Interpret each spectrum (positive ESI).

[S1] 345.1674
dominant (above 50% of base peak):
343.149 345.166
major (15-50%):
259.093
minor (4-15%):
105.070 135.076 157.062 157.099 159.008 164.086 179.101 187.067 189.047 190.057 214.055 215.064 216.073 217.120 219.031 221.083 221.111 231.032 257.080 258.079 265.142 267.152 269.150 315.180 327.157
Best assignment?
Best ion formula, uncertain: C18H26NaO5+. It comes off at 3.6 min.

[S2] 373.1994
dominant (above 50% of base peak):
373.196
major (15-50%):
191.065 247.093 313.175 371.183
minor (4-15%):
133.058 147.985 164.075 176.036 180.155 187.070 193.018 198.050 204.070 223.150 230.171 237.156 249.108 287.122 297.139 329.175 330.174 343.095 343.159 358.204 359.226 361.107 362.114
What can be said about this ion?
Best ion formula, uncertain: C20H30NaO5+. A better scan would help confirm this. It comes off at 3.9 min.

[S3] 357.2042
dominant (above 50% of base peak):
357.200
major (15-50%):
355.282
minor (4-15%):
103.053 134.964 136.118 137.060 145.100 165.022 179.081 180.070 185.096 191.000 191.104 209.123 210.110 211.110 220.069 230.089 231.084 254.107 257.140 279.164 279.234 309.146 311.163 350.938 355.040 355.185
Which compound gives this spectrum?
Best ion formula, uncertain: C20H30NaO4+. This ion alone may not settle the call. It comes off at 4.4 min.

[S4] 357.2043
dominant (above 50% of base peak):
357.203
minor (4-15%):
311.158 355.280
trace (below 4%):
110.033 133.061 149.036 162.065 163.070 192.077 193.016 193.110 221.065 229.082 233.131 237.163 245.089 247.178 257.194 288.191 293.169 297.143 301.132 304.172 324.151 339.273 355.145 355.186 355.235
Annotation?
Best ion formula, uncertain: C20H30NaO4+. This ion alone may not settle the call. It comes off at 4.5 min.

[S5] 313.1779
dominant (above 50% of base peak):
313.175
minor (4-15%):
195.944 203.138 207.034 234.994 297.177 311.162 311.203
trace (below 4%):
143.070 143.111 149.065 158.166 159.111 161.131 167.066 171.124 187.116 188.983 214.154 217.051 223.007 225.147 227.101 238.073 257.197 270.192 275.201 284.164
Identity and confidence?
Best ion formula, uncertain: C18H26NaO3+. This ion alone may not settle the call. It comes off at 4.7 min.

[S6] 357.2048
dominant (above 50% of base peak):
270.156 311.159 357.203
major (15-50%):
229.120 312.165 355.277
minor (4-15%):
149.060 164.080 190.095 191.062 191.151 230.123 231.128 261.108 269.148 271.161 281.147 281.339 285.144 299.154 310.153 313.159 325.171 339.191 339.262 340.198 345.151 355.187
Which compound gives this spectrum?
Best ion formula, uncertain: C20H30NaO4+. A better scan would help confirm this. It comes off at 5.0 min.
Assigned peaks: 149.060: C9H9O2+; 261.108: C13H18NaO4+; 285.144: C16H22NaO3+; 311.159: C18H24NaO3+; 339.191: C20H28NaO3+; 357.203: C20H30NaO4+ precursor

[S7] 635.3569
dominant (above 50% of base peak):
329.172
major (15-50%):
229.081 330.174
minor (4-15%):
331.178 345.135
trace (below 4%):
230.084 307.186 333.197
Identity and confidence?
Best ion formula, uncertain: C36H52NaO8+. It comes off at 5.3 min.
Assigned peaks: 229.081: C12H14NaO3+; 345.135: C19H21O6+

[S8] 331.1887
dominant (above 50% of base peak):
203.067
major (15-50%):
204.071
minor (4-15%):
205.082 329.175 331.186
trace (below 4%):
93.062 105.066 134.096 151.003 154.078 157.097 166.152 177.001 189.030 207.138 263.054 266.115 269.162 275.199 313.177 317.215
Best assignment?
Best ion formula, uncertain: C20H27O4+. A better scan would help confirm this. Much of the strong signal is not assigned to this ion. It comes off at 5.4 min.

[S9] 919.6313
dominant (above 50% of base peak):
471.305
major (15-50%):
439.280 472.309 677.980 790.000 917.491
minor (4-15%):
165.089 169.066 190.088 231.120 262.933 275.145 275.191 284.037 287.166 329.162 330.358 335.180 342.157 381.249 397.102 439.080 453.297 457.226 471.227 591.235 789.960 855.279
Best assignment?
Ion formula C54H88NaO10+; adduct and structure open. A better scan would help confirm this. It comes off at 5.5 min.
Assigned peaks: 165.089: C8H14NaO2+; 169.066: C12H9O+; 287.166: C18H23O3+; 329.162: C16H25O7+; 381.249: C18H37O8+; 457.226: C26H33O7+
Structure candidates for C27H44O5 [2M+Na]+, most likely first: CC(=CCCC(C)C1CCC2C3C(O)CC4CC(O)CCC4(C)C3CC(O)C12C)C(=O)O, p=0.18; something else, p=0.82

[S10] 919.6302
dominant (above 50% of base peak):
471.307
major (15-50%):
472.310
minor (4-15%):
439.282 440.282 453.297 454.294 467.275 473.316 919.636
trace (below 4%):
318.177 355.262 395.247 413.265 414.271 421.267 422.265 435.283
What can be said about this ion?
Ion formula C54H88NaO10+; adduct and structure open. A better scan would help confirm this. It comes off at 5.7 min.

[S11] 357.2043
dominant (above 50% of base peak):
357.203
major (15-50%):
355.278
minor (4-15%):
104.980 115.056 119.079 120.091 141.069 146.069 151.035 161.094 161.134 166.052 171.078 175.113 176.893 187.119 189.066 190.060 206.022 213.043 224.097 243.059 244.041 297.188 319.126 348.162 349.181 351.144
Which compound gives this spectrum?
Best ion formula, uncertain: C20H30NaO4+. A better scan would help confirm this. It comes off at 5.9 min.

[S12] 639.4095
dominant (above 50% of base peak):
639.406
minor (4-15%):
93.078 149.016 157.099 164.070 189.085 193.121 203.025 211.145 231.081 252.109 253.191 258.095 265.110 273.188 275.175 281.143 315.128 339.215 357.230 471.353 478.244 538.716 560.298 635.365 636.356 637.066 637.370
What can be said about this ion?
Best ion formula, uncertain: C33H60NaO10+. This ion alone may not settle the call. It comes off at 6.2 min.

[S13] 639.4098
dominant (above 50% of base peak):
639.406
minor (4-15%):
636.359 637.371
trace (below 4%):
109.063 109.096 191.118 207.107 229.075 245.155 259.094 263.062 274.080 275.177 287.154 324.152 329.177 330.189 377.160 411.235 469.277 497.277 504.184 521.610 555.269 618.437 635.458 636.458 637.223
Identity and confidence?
Best ion formula, uncertain: C33H60NaO10+. This ion alone may not settle the call. It comes off at 6.2 min.

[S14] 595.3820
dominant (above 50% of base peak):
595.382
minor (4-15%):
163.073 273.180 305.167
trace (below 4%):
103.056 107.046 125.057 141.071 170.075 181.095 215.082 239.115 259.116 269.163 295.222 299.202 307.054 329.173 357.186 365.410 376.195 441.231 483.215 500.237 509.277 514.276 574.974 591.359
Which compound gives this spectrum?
Best ion formula, uncertain: C31H56NaO9+. This ion alone may not settle the call. It comes off at 6.2 min.

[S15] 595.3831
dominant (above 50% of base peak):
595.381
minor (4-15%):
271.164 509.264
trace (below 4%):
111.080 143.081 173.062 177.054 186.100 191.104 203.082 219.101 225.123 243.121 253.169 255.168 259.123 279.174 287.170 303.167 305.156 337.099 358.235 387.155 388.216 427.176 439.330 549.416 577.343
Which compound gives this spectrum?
Best ion formula, uncertain: C31H56NaO9+. This ion alone may not settle the call. It comes off at 6.3 min.
Assigned peaks: 271.164: C16H24NaO2+; 439.330: C22H47O8+; 595.381: C31H56NaO9+ precursor

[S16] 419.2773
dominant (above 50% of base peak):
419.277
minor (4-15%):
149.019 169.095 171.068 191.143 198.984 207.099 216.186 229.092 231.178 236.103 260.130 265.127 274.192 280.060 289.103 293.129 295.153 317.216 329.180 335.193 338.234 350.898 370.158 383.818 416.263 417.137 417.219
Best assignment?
Ion formula C23H40NaO5+; adduct and structure open. This ion alone may not settle the call. It comes off at 6.4 min.

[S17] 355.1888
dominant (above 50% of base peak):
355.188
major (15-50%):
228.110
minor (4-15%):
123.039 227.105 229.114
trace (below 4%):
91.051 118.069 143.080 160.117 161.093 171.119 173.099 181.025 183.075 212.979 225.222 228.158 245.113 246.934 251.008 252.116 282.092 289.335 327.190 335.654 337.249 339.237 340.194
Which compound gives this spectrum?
Best ion formula, uncertain: C20H28NaO4+. It comes off at 6.6 min.
Assigned peaks: 161.093: C9H14NaO+; 181.025: C10H6NaO2+; 245.113: C13H18NaO3+; 327.190: C19H28NaO3+; 355.188: C20H28NaO4+ precursor
Structure candidates for C20H28O4 [M+Na]+, most likely first: Delta(12)-prostaglandin J3, CCC=CCC(O)CC=C1C(=O)C=CC1CC=CCCCC(=O)O, p=0.19; something else, p=0.81

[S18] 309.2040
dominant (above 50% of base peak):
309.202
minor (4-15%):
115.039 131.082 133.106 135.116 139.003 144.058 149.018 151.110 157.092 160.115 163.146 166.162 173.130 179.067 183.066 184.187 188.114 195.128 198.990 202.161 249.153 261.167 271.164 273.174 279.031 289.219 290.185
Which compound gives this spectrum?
Ion formula C16H30NaO4+; adduct and structure open. A better scan would help confirm this. It comes off at 6.8 min.

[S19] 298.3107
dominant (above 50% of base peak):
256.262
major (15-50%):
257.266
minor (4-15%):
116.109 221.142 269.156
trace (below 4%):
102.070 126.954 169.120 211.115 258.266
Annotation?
C19H40NO+; most likely C19H39NO as [M+H]+. No structure assigned. A better scan would help confirm this. It comes off at 9.3 min.
Assigned peaks: 116.109: C6H14NO+; 256.262: C16H34NO+
Structure candidates for C19H39NO [M+H]+, most likely first: Palmitoylisopropylamide, CCCCCCCCCCCCCCCC(=O)NC(C)C, p=0.30; Hexadecanoic acid propylamide, CCCCCCCCCCCCCCCC(=O)NCCC, p=0.03; something else, p=0.67

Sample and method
Species: Cyanobacteria
Mass spectrometer: maXis
Preparation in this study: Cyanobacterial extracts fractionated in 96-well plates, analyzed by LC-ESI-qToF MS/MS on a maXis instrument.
Sample: method: LC-ESI-qToF MS/MS, maXis
Study: Cyanobacteria
